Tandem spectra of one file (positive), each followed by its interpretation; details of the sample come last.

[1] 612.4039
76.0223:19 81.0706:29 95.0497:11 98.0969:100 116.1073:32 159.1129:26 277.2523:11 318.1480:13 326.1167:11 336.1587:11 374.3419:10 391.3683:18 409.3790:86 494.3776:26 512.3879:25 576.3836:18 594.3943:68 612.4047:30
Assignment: C32H58N3O6S+; most likely C32H57N3O6S as [M+H]+. No structure assigned. Retention time: 10.7 min.
Peaks:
- 612.4047 C32H58N3O6S+ (precursor)
- 594.3943 C32H56N3O5S+
- 576.3836 C32H54N3O4S+
- 512.3879 C28H54N3O3S+
- 494.3776 C28H52N3O2S+
- 409.3790 C25H49N2O2+
- 391.3683 C25H47N2O+
- 374.3419 C25H44NO+
- 336.1587 C13H26N3O5S+
- 326.1167 C14H20N3O4S+
- 318.1480 C13H24N3O4S+
- 159.1129 C7H15N2O2+
- 116.1073 C6H14NO+
- 98.0969 C6H12N+
- 95.0497 C6H7O+
- 81.0706 C6H9+
- 76.0223 C2H6NS+

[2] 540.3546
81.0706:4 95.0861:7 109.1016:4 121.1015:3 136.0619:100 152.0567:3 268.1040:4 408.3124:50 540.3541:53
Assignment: Tentatively N6-Tuberculosinyladenosine, CC(=CCNc1ncnc2c1ncn2C1OC(CO)C(O)C1O)CCC1(C)C(C)CC=C2C1CCCC2(C)C or a related isomer (C30H45N5O4, [M+H]+). Retention time: 10.8 min.
Peaks:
- 540.3541 C30H46N5O4+ (precursor)
- 268.1040 C10H14N5O4+
- 136.0619 C5H6N5+
- 95.0861 C7H11+
- 81.0706 C6H9+
Ranked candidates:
- N6-Tuberculosinyladenosine, CC(=CCNc1ncnc2c1ncn2C1OC(CO)C(O)C1O)CCC1(C)C(C)CC=C2C1CCCC2(C)C as [M+H]+, p=17%
- CC(=CCNc1ncnc2c1ncn2C1OC(CO)C(O)C1O)CCC1(C)C(C)CCC2(C)C(C)=CCCC21 as [M+H]+ (in silico), p=3%
- 1-tuberculosinyladenosine, CC(=CC[n+]1cnc2c(ncn2C2OC(CO)C(O)C2O)c1N)CCC1(C)C(C)CC=C2C1CCCC2(C)C as [M]+, p=3%
- not listed, p=77%

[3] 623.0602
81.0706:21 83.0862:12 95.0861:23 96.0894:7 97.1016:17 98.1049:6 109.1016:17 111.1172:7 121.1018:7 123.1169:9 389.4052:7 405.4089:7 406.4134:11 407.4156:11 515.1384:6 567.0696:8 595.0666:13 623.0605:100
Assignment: Losses from the precursor: CO to 595.0666. By mass alone: 123.1169 C9H15+, 121.1018 C9H13+, 111.1172 C8H15+, 109.1016 C8H13+, 97.1016 C7H13+, 95.0861 C7H11+, 83.0862 C6H11+, 81.0706 C6H9+. Retention time: 10.8 min.

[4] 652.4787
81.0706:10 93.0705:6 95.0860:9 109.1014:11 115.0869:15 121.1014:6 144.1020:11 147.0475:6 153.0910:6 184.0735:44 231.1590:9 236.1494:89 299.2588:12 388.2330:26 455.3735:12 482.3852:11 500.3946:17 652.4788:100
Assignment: By mass alone: 144.1020 C7H14NO2+, 121.1014 C9H13+, 115.0869 C5H11N2O+, 109.1014 C8H13+, 95.0860 C7H11+, 93.0705 C7H9+, 81.0706 C6H9+. Retention time: 10.8 min.

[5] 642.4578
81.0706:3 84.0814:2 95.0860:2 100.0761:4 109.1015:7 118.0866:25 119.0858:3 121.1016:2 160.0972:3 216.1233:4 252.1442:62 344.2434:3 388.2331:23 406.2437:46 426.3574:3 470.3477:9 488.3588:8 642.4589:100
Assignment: Candidate ion formulas, none certain: C35H64NO9+, score 0.78. If C35H64NO9+: assigned ions: 488.3588 C26H50NO7+, 470.3477 C26H48NO6+, 426.3574 C25H48NO4+, 406.2437 C19H36NO8+, 388.2331 C19H34NO7+, 344.2434 C18H34NO5+, 252.1442 C10H22NO6+, 216.1233 C10H18NO4+, 160.0972 C7H14NO3+, 119.0858 C9H11+, 109.1015 C8H13+, 81.0706 C6H9+. Retention time: 10.8 min.

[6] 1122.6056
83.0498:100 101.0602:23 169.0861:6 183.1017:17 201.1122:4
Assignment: By mass alone: 101.0602 C5H9O2+, 83.0498 C5H7O+. Retention time: 10.8 min.

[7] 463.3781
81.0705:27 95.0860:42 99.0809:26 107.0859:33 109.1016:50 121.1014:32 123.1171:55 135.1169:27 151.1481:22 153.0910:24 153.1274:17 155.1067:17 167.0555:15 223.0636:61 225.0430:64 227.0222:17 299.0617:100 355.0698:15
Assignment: By mass alone: 155.1067 C9H15O2+, 153.1274 C10H17O+, 151.1481 C11H19+, 135.1169 C10H15+, 123.1171 C9H15+, 121.1014 C9H13+, 109.1016 C8H13+, 107.0859 C8H11+, 99.0809 C6H11O+, 95.0860 C7H11+, 81.0705 C6H9+. Retention time: 10.8 min.

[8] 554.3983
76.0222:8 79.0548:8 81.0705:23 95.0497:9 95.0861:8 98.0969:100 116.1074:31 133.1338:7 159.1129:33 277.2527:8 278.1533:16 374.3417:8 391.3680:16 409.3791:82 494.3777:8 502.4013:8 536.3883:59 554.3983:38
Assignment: Losses from the precursor: H2O to 536.3883. By mass alone: 159.1129 C7H15N2O2+, 133.1338 C6H17N2O+, 116.1074 C6H14NO+, 98.0969 C6H12N+, 95.0861 C7H11+, 95.0497 C6H7O+, 81.0705 C6H9+, 79.0548 C6H7+. Candidate ion formulas, none certain: C30H56N3O4S+, score 0.28. Retention time: 10.9 min.

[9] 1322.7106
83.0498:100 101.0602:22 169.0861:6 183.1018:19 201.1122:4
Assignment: By mass alone: 101.0602 C5H9O2+, 83.0498 C5H7O+. Retention time: 11.0 min.

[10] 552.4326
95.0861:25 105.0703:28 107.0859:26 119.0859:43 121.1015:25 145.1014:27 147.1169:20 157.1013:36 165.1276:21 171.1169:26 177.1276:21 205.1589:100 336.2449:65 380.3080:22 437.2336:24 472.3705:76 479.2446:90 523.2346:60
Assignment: By mass alone: 171.1169 C13H15+, 165.1276 C11H17O+, 157.1013 C12H13+, 147.1169 C11H15+, 145.1014 C11H13+, 121.1015 C9H13+, 119.0859 C9H11+, 107.0859 C8H11+, 105.0703 C8H9+, 95.0861 C7H11+. Retention time: 11.0 min.

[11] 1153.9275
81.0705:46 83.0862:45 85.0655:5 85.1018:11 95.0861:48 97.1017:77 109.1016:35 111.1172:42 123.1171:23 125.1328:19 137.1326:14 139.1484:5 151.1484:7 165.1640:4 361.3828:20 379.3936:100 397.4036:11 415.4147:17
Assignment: Tentative composition C64H129O16+. Retention time: 11.0 min.
Peaks:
- 415.4147 C26H55O3+
- 379.3936 C26H51O+
- 361.3828 C26H49+
- 151.1484 C11H19+
- 139.1484 C10H19+
- 137.1326 C10H17+
- 125.1328 C9H17+
- 123.1171 C9H15+
- 111.1172 C8H15+
- 109.1016 C8H13+
- 97.1017 C7H13+
- 95.0861 C7H11+
- 85.1018 C6H13+
- 85.0655 C5H9O+
- 83.0862 C6H11+
- 81.0705 C6H9+
Ranked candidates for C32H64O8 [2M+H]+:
- CC(O)CCCCCCCCCCCCCCCCCCCCCC(O)CCOC1OC(CO)C(O)C(O)C1O, p=30%
- not listed, p=70%

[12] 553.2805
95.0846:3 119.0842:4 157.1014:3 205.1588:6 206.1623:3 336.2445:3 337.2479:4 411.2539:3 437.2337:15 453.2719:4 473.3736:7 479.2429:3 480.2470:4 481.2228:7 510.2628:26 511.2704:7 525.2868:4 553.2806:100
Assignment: Losses from the precursor: CO to 525.2868, C2H2O to 511.2704. By mass alone: 157.1014 C12H13+. Retention time: 11.0 min.

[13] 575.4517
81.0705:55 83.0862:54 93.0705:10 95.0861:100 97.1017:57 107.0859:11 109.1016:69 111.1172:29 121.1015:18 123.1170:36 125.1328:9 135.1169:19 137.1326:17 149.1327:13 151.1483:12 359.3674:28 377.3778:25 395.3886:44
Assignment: Losses from the precursor: C6H12O6 to 395.3886. Candidate ion formulas, none certain: C32H63O8+, score 0.87. The first would be C32H62O8 as [M+H]+. If C32H63O8+: main product ions: 395.3886 C26H51O2+, 377.3778 C26H49O+, 151.1483 C11H19+, 149.1327 C11H17+, 137.1326 C10H17+, 135.1169 C10H15+, 125.1328 C9H17+, 123.1170 C9H15+, 121.1015 C9H13+, 111.1172 C8H15+, 109.1016 C8H13+, 107.0859 C8H11+, 97.1017 C7H13+, 95.0861 C7H11+, 93.0705 C7H9+, 83.0862 C6H11+, 81.0705 C6H9+. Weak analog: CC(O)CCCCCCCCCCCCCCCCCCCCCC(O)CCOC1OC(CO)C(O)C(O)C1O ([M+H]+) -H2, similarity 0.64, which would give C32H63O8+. Retention time: 11.1 min.

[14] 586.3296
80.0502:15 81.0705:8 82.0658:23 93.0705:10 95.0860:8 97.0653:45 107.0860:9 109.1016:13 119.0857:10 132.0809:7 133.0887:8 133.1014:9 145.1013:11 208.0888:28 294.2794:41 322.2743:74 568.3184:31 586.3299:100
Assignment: Candidate ion formulas, none certain: C33H49NO6P+, score 0.86. If C33H49NO6P+: fragments: 568.3184 C33H47NO5P+, 322.2743 C20H36NO2+, 294.2794 C19H36NO+, 145.1013 C11H13+, 133.1014 C10H13+, 132.0809 C9H10N+, 119.0857 C9H11+, 109.1016 C8H13+, 107.0860 C8H11+, 97.0653 C6H9O+, 95.0860 C7H11+, 93.0705 C7H9+, 82.0658 C5H8N+, 81.0705 C6H9+, 80.0502 C5H6N+. Retention time: 11.1 min.

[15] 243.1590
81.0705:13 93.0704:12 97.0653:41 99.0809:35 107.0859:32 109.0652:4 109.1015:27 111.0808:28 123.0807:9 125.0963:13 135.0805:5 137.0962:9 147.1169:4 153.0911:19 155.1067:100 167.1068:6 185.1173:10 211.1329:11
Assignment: C13H23O4+; most likely C13H22O4 as [M+H]+. No structure assigned. Retention time: 11.1 min.
Peaks:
- 211.1329 C12H19O3+
- 185.1173 C10H17O3+
- 167.1068 C10H15O2+
- 155.1067 C9H15O2+
- 153.0911 C9H13O2+
- 147.1169 C11H15+
- 137.0962 C9H13O+
- 125.0963 C8H13O+
- 123.0807 C8H11O+
- 111.0808 C7H11O+
- 109.1015 C8H13+
- 109.0652 C7H9O+
- 107.0859 C8H11+
- 99.0809 C6H11O+
- 97.0653 C6H9O+
- 93.0704 C7H9+
- 81.0705 C6H9+
Ranked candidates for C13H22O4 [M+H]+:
- COC(=O)C(C)C1CCC(C)C(C(C)C=O)O1, p=19%
- not listed, p=81%

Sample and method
Source given for the study: environmental samples
Mass spectrometer: Q Exactive
Preparation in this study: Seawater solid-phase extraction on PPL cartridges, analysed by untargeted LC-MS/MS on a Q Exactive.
Study design: Coastal seawater samples from Algoa Bay, South Africa, collected in 2019, were extracted and profiled by untargeted LC-MS/MS to characterise dissolved organic matter. Runs include DOM samples, Green and Salty sample groups, blanks and pooled QCs.
Material: coastal sea water DOM
Extract: PPL solid-phase extraction
Title: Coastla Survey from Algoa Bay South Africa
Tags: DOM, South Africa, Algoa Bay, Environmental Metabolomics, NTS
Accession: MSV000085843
